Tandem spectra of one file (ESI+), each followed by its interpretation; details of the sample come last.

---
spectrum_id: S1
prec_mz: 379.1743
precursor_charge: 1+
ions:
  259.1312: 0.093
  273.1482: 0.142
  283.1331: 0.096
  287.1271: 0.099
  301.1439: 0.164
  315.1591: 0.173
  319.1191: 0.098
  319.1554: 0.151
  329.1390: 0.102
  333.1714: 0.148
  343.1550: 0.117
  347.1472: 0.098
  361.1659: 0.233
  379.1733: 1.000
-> Ion C20H27O7+, likely [M+H]+ of C20H26O7; structure open. RT = 354 s

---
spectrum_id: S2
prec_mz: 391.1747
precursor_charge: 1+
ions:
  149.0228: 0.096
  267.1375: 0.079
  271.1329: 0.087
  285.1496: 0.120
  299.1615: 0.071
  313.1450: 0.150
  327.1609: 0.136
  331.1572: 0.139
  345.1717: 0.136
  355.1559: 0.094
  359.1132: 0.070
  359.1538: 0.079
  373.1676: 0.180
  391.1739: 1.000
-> The ion is C21H27O7+. A better scan would help confirm this. RT = 354 s

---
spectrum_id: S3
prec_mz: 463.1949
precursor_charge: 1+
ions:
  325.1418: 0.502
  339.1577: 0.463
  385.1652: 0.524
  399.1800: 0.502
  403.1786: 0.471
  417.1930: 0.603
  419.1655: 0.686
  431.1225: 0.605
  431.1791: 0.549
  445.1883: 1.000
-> The ion is C24H31O9+. A better scan would help confirm this. RT = 355 s

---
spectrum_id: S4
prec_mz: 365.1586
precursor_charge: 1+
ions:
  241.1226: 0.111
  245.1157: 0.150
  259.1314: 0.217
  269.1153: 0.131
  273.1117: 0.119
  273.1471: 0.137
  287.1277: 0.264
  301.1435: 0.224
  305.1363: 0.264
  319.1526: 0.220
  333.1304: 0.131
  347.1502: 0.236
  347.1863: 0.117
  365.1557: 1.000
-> Neutral losses: CH2O2 to 319.1526, C2H4O2 to 305.1363. Formula: undetermined. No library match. RT = 356 s

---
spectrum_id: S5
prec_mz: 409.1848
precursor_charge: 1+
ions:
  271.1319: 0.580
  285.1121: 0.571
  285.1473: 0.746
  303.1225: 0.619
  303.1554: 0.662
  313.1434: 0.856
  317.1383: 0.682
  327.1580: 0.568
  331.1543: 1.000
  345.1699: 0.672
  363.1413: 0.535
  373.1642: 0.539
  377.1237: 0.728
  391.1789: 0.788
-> Ion C21H29O8+, likely [M+H]+ of C21H28O8; structure open. RT = 356 s

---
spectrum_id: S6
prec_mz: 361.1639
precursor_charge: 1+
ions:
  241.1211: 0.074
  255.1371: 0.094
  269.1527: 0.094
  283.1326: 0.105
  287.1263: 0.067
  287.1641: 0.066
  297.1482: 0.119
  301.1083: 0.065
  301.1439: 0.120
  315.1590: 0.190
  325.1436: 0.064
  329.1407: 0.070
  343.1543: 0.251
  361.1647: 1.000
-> Ion C20H25O6+, likely [M+H]+ of C20H24O6; structure open. RT = 358 s

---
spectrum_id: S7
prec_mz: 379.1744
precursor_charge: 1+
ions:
  255.1359: 0.133  # C17H19O2+
  273.1101: 0.155  # C16H17O4+
  273.1475: 0.191  # C17H21O3+
  283.1318: 0.154  # C18H19O3+ (C2H8O4 lost)
  287.1260: 0.129  # C17H19O4+ (C3H8O3 lost)
  301.1060: 0.131  # C17H17O5+ (C3H10O2 lost)
  301.1420: 0.275  # C18H21O4+ (C2H6O3 lost)
  315.1578: 0.234  # C19H23O4+ (CH2O2 + H2O lost)
  319.1536: 0.213  # C18H23O5+ (C2H4O2 lost)
  329.1377: 0.132  # C19H21O5+ (CH6O2 lost)
  333.1694: 0.218
  343.1532: 0.188  # C20H23O5+ (2 H2O lost)
  361.1643: 0.288
  379.1733: 1.000  # C20H27O7+ (precursor)
-> Ion C20H27O7+, likely [M+H]+ of C20H26O7; structure open. (p = 0.97). RT = 362 s

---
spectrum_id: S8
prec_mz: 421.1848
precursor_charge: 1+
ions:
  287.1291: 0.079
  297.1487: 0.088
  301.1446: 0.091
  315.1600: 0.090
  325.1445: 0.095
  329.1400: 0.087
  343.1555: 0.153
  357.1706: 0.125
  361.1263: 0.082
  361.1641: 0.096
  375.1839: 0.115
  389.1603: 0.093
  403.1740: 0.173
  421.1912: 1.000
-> Neutral losses: H2O to 403.1740, C2H4O2 to 361.1641. Formula: undetermined. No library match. RT = 362 s

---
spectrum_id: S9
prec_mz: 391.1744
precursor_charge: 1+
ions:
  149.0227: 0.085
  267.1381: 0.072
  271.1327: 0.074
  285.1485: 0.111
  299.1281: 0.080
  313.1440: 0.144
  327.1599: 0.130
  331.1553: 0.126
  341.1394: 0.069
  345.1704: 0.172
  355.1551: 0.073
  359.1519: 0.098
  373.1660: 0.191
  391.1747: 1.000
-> The ion is C21H27O7+. A better scan would help confirm this. RT = 363 s

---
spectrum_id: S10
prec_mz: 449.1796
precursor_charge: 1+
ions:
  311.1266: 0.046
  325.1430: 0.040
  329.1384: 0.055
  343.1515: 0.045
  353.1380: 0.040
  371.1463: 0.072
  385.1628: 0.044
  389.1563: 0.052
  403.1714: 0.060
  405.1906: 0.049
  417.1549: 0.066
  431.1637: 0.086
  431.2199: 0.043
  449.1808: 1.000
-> Tentative composition C23H29O9+. RT = 363 s

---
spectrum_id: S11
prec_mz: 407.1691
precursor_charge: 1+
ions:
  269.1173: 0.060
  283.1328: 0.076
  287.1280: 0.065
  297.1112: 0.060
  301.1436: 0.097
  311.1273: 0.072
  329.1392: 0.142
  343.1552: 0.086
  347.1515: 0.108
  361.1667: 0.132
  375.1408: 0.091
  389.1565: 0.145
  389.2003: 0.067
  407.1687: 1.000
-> Ion C21H27O8+, likely [M+H]+ of C21H26O8; structure open. RT = 364 s

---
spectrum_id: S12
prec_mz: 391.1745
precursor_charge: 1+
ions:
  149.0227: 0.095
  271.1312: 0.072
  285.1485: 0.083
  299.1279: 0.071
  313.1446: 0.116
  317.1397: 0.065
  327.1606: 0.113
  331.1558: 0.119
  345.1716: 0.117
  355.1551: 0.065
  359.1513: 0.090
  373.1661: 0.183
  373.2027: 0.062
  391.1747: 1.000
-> The ion is C21H27O7+. A better scan would help confirm this. RT = 365 s

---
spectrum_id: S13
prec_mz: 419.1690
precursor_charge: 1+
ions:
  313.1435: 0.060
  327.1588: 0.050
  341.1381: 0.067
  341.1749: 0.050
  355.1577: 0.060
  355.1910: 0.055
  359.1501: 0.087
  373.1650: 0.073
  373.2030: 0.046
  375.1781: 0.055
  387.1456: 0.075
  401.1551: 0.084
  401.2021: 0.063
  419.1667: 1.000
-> Tentative composition C22H27O8+. RT = 366 s

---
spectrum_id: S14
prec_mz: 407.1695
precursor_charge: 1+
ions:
  241.1212: 0.065  # C16H17O2+
  287.1268: 0.078  # C17H19O4+
  301.1424: 0.099  # C18H21O4+
  311.1266: 0.068  # C19H19O4+ (C2H8O4 lost)
  315.1588: 0.065
  329.1380: 0.109  # C19H21O5+ (C2H6O3 lost)
  343.1537: 0.084
  343.1904: 0.067
  347.1497: 0.113
  361.1654: 0.117
  375.1416: 0.085  # C20H23O7+ (CH4O lost)
  389.1597: 0.139
  389.1975: 0.067
  407.1683: 1.000  # C21H27O8+ (precursor)
-> Ion C21H27O8+, likely [M+H]+ of C21H26O8; structure open. (p = 0.82). RT = 366 s

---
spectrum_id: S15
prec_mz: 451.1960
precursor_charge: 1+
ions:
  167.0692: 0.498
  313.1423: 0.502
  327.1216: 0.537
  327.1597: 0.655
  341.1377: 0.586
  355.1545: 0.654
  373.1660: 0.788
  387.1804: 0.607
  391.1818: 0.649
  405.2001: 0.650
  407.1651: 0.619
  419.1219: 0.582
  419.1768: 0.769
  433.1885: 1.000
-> Ion C23H31O9+, likely [M+H]+ of C23H30O9; structure open. RT = 367 s

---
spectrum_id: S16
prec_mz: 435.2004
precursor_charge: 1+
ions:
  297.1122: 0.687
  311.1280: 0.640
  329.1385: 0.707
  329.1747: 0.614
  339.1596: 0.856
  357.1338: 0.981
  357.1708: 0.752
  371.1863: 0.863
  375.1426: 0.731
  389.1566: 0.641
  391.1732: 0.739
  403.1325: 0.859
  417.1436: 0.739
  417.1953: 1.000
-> Tentative composition C23H31O8+. RT = 368 s

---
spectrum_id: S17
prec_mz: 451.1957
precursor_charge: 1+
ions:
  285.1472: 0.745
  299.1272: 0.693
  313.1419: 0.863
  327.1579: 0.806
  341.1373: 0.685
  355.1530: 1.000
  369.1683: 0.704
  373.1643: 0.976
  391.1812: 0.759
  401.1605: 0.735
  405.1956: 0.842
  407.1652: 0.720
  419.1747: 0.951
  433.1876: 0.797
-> Tentative composition C23H31O9+. RT = 368 s

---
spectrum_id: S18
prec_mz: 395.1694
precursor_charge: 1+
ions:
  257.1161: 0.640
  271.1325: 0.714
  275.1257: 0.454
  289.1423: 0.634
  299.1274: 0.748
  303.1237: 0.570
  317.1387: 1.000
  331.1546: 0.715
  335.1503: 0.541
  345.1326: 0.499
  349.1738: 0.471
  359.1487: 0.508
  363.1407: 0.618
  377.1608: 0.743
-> Neutral losses: 2 H2O to 359.1487. Formula: undetermined. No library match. RT = 368 s

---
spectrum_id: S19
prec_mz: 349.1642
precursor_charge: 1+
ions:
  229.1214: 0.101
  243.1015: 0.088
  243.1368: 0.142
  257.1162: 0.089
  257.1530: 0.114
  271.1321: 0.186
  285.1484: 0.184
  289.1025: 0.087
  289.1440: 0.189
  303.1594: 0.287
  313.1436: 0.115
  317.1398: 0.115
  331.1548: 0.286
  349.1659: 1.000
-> Neutral losses: CH2O2 + H2O to 285.1484. Formula: undetermined. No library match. RT = 369 s

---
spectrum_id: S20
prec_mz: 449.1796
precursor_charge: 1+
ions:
  311.1263: 0.058  # C19H19O4+
  325.1415: 0.043  # C20H21O4+
  329.1379: 0.045  # C19H21O5+
  343.1534: 0.064  # C20H23O5+
  353.1399: 0.043
  357.1323: 0.048  # C20H21O6+ (C3H8O3 lost)
  371.1488: 0.068
  385.1601: 0.048
  389.1574: 0.059  # C21H25O7+ (C2H4O2 lost)
  405.1925: 0.044
  417.1522: 0.059  # C22H25O8+ (CH4O lost)
  431.1634: 0.084
  431.2172: 0.048
  449.1801: 1.000  # C23H29O9+ (precursor)
-> The ion is C23H29O9+. A better scan would help confirm this. (p = 0.95). RT = 369 s

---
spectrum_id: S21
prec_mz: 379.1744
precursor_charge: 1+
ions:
  255.1372: 0.142  # C17H19O2+
  259.1312: 0.126  # C16H19O3+
  273.1476: 0.181  # C17H21O3+
  283.1318: 0.135  # C18H19O3+ (C2H8O4 lost)
  287.1267: 0.120  # C17H19O4+ (C3H8O3 lost)
  301.1426: 0.284  # C18H21O4+ (C2H6O3 lost)
  315.1586: 0.247  # C19H23O4+ (CH2O2 + H2O lost)
  319.1545: 0.211
  329.1375: 0.136  # C19H21O5+ (CH6O2 lost)
  333.1705: 0.207
  343.1535: 0.154  # C20H23O5+ (2 H2O lost)
  347.1496: 0.154
  361.1649: 0.307
  379.1737: 1.000  # C20H27O7+ (precursor)
-> Ion C20H27O7+, likely [M+H]+ of C20H26O7; structure open. (p = 0.95). RT = 372 s

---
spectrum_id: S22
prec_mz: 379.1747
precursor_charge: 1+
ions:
  255.1367: 0.137  # C17H19O2+
  259.1320: 0.145  # C16H19O3+
  273.1121: 0.135
  273.1478: 0.178  # C17H21O3+
  283.1324: 0.150  # C18H19O3+ (C2H8O4 lost)
  287.1273: 0.145  # C17H19O4+ (C3H8O3 lost)
  301.1432: 0.305  # C18H21O4+ (C2H6O3 lost)
  315.1592: 0.228
  319.1535: 0.210  # C18H23O5+ (C2H4O2 lost)
  333.1716: 0.222
  343.1544: 0.141
  347.1502: 0.170
  361.1656: 0.344
  379.1745: 1.000  # C20H27O7+ (precursor)
-> Ion C20H27O7+, likely [M+H]+ of C20H26O7; structure open. (p = 0.96). RT = 374 s

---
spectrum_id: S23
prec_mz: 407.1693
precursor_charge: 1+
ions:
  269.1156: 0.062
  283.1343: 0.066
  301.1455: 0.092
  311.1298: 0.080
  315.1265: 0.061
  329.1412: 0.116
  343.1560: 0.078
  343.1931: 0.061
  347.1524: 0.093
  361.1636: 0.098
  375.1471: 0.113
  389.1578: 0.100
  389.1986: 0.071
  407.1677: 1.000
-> Tentative composition C21H27O8+. RT = 378 s

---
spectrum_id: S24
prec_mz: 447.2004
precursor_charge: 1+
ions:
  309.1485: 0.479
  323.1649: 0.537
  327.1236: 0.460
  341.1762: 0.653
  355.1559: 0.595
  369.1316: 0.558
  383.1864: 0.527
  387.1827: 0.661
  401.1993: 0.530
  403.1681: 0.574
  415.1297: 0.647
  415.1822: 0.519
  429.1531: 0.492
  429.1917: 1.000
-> The ion is C24H31O8+. A better scan would help confirm this. RT = 378 s

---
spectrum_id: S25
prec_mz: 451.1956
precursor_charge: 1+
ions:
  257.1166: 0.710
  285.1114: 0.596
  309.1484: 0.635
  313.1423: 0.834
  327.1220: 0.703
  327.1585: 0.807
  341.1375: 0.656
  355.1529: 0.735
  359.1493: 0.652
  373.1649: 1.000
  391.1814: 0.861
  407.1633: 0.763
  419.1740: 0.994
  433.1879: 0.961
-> Tentative composition C23H31O9+. RT = 379 s

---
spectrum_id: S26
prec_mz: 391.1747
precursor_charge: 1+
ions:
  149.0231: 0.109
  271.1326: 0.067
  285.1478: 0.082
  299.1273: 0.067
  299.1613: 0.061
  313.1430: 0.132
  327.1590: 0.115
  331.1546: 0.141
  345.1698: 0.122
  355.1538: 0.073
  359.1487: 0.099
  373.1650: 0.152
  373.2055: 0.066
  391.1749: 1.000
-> Ion C21H27O7+, likely [M+H]+ of C21H26O7; structure open. RT = 379 s

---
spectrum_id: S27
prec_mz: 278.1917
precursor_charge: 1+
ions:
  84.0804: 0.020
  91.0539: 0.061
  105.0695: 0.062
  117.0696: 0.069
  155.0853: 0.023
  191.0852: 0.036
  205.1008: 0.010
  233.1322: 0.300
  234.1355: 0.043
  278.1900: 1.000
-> Neutral losses: C2H7N to 233.1322. Small ions: 155.0853 C12H11+, 117.0696 C9H9+, 105.0695 C8H9+, 91.0539 C7H7+, 84.0804 C5H10N+. Often a marker: 91.0539 (benzyl or tropylium); isomers are possible. Formula: undetermined. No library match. RT = 380 s

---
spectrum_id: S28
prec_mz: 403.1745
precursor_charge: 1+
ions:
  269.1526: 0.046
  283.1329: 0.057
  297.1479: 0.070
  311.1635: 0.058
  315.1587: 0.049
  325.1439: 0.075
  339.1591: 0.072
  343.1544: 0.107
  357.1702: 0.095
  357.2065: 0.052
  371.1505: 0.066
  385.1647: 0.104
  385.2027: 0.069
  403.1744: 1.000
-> The ion is C22H27O7+. Possibly formed in the source. RT = 380 s

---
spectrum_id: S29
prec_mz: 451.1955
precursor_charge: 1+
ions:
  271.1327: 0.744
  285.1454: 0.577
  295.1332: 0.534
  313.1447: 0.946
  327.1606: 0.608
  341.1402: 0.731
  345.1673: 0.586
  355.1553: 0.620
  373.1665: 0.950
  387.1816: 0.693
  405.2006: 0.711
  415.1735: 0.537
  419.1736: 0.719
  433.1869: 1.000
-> Tentative composition C23H31O9+. A better scan would help confirm this. RT = 383 s

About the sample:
Source given for the study: environmental samples
Acquired on: Q Exactive
Material: deep seawater dissolved organic matter
Setting: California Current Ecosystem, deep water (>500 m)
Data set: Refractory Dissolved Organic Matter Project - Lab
Tags: dissolved organic matter
Accession: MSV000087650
